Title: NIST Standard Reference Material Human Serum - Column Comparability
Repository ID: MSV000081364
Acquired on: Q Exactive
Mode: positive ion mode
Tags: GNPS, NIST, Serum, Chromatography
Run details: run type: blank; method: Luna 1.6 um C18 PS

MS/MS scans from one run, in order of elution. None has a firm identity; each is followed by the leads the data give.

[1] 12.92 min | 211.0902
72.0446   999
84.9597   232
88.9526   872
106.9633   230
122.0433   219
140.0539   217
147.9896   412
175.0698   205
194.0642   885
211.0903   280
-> Losses from the precursor: NH3 to 194.0642, 2 H2O to 175.0698.

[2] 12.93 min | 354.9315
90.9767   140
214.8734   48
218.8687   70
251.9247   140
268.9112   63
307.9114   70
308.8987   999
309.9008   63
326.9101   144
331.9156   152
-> Reads as inorganic or metal-containing ion.

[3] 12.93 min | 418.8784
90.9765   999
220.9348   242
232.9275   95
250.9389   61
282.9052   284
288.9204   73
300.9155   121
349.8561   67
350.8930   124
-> Reads as inorganic or metal-containing ion.
